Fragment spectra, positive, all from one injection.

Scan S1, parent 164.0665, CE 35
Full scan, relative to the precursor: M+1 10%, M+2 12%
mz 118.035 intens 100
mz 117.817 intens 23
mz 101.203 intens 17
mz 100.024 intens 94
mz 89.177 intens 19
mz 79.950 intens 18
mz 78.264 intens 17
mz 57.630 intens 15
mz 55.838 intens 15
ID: Probably not a sample metabolite as such: magnesium adduct ion, MgC6H10N3O+. This scan alone may not settle the call. tR 1268 s.

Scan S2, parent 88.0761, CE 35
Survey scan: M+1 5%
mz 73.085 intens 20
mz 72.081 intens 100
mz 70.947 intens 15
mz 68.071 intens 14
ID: Tentative composition C4H10NO+. tR 1292 s.

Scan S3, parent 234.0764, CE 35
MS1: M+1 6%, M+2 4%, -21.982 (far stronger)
mz 234.076 intens 39 [C7H17NNaO4S+ (precursor)]
mz 217.108 intens 8
mz 173.081 intens 5
mz 163.004 intens 6 [C3H8NaO4S+]
mz 155.069 intens 5
mz 144.993 intens 100 [C3H6NaO3S+]
mz 112.074 intens 17 [C4H11NNaO+]
ID: [M+Na]+ of C7H17NO4S; best candidate, uncertain: C[N+](C)(CCO)CCCS(=O)(=O)[O-]. Likely class: Organic sulfonic acids and derivatives. tR 1264 s.
Possible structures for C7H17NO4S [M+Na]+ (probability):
- C[N+](C)(CCO)CCCS(=O)(=O)[O-]: 0.59
- other: 0.41

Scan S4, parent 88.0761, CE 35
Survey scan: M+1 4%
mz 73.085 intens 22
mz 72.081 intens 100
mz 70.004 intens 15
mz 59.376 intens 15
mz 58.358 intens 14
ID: Tentative composition C4H10NO+. tR 1268 s.

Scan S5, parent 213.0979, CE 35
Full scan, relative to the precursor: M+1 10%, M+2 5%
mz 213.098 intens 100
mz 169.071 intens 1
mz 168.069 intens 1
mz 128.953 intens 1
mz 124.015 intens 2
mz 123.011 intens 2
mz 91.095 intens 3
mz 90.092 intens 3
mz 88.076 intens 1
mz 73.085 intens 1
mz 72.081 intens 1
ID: Composition C7H18NO4S+; not identified further. The selected precursor is its M+1 isotope peak. tR 1268 s.

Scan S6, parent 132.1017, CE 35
mz 122.059 intens 41
mz 86.097 intens 100 [C5H12N+]
mz 86.061 intens 51 [C4H8NO+]
mz 86.052 intens 32
mz 75.087 intens 30
ID: Likely formula C6H13NO2 ([M+H]+, ion C6H14NO2+). The spectrum may be mixed. tR 1278 s.
Possible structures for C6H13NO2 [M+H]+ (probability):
- Isoleucine, CCC(C)C(N)C(=O)O: 0.10
- other: 0.90

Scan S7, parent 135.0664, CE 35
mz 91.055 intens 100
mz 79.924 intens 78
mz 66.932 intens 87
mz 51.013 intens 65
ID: Tentative composition C6H7N4+. Much of the strong signal is not assigned to this ion. tR 1271 s.

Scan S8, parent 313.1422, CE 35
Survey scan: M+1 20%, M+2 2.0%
mz 193.135 intens 4
mz 149.023 intens 48 [C8H5O3+]
mz 91.055 intens 100 [C7H7+]
ID: Likely Benzyl butyl phthalate, CCCCOC(=O)c1ccccc1C(=O)OCc1ccccc1 or a close isomer (C19H20O4, [M+H]+). Likely class: Benzene and substituted derivatives. tR 1289 s.
Possible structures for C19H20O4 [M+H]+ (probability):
- Benzyl butyl phthalate, CCCCOC(=O)c1ccccc1C(=O)OCc1ccccc1: 0.86
- other: 0.14

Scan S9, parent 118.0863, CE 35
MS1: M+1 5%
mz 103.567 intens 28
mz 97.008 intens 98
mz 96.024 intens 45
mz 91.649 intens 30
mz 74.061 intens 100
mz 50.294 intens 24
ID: Composition C5H12NO2+; not identified further. This scan alone may not settle the call. Much of the strong signal is not assigned to this ion. tR 1271 s.

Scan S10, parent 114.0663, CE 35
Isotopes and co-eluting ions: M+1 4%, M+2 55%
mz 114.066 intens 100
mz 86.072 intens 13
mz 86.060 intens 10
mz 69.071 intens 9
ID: Likely formula C4H7N3O ([M+H]+, ion C4H8N3O+). tR 1260 s.

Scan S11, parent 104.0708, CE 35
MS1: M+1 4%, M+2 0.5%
mz 104.071 intens 89 [C4H10NO2+ (precursor)]
mz 93.971 intens 5
mz 86.061 intens 100 [C4H8NO+]
mz 80.084 intens 5
mz 58.066 intens 13 [C3H8N+]
mz 57.034 intens 16 [C3H5O+]
ID: [M+H]+ of C4H9NO2; best candidate, uncertain: 3-aminoisobutanoic acid, CC(CN)C(=O)O. tR 1274 s.
Possible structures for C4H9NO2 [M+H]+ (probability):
- 3-aminoisobutanoic acid, CC(CN)C(=O)O: 0.62
- other: 0.38

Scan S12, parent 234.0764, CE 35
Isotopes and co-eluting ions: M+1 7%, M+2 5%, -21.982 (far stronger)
mz 234.075 intens 37 [C7H17NNaO4S+ (precursor)]
mz 217.108 intens 8
mz 173.082 intens 11
mz 163.004 intens 5 [C3H8NaO4S+]
mz 155.071 intens 7
mz 144.993 intens 100 [C3H6NaO3S+]
mz 112.073 intens 16 [C4H11NNaO+]
mz 111.045 intens 5 [C6H7O2+]
ID: [M+Na]+ of C7H17NO4S; best candidate, uncertain: C[N+](C)(CCO)CCCS(=O)(=O)[O-]. Likely class: Organic sulfonic acids and derivatives. tR 1289 s.
Possible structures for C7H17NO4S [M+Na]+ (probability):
- C[N+](C)(CCO)CCCS(=O)(=O)[O-]: 0.59
- other: 0.41

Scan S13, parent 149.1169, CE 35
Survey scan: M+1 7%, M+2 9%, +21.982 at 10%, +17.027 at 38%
mz 121.029 intens 15
mz 102.970 intens 7
mz 73.065 intens 100 [C4H9O+]
mz 59.050 intens 22 [C3H7O+]
ID: Composition C7H17O3+; not identified further. This scan alone may not settle the call. tR 1275 s.

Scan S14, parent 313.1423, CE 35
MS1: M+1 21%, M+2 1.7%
mz 193.134 intens 5
mz 149.023 intens 47 [C8H5O3+]
mz 128.954 intens 3
mz 91.055 intens 100 [C7H7+]
ID: Likely Benzyl butyl phthalate, CCCCOC(=O)c1ccccc1C(=O)OCc1ccccc1 or a close isomer (C19H20O4, [M+H]+). Likely class: Benzene and substituted derivatives. tR 1264 s.
Possible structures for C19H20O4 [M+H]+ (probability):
- Benzyl butyl phthalate, CCCCOC(=O)c1ccccc1C(=O)OCc1ccccc1: 0.86
- other: 0.14

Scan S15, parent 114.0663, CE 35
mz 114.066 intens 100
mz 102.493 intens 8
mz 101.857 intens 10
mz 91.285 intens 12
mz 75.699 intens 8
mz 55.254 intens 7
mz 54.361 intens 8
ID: Tentative composition C4H8N3O+. This scan alone may not settle the call. The spectrum may be mixed. tR 1282 s.

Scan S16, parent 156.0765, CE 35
mz 156.077 intens 30 [C6H10N3O2+ (precursor)]
mz 145.061 intens 28
mz 110.072 intens 100 [C5H8N3+]
mz 95.061 intens 35 [C5H7N2+]
mz 50.906 intens 13
ID: Likely formula C6H9N3O2 ([M+H]+, ion C6H10N3O2+). The spectrum may be mixed. tR 1261 s.
Possible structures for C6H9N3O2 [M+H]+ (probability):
- histidine, NC(Cc1c[nH]cn1)C(=O)O: 0.38
- 3-Imidazolyl-alanine, NC(Cc1ncc[nH]1)C(=O)O: 0.06
- Cc1ncc(N)n1CC(=O)O (in silico): 0.06
- other: 0.50

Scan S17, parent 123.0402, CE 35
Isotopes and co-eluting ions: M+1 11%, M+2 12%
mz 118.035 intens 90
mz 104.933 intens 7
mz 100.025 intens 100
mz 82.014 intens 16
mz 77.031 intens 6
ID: Probably not a sample metabolite as such: magnesium adduct ion, MgC4H7N2O+. tR 1285 s.

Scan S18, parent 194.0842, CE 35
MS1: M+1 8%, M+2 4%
mz 194.084 intens 100 [C7H16NO3S+ (precursor)]
mz 148.111 intens 2
mz 147.080 intens 11
mz 141.021 intens 7
mz 135.044 intens 6
mz 123.011 intens 31 [C3H7O3S+]
mz 87.045 intens 5 [C4H7O2+]
mz 72.081 intens 53 [C4H10N+]
mz 71.073 intens 3
ID: Tentative composition C7H16NO3S+. tR 1278 s.

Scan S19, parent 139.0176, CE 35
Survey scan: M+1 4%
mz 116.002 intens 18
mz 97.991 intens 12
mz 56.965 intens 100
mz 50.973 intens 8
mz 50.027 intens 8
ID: Probably not a sample metabolite as such: calcium adduct ion, CaC4H7N2O+. This scan alone may not settle the call. tR 1278 s.

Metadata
Organism: Mus musculus
Mass spectrometer: Thermo Q Exactive Orbitrap
Study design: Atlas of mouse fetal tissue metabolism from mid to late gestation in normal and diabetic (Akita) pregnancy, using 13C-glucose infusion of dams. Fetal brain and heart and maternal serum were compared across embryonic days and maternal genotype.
Health: normal pregnancy (euglycemic)
Treatment: 13C-glucose infusion of dam for 3 hours
Time: embryonic day 15
Genotype: wild type dam
Material: fetal brain
Title: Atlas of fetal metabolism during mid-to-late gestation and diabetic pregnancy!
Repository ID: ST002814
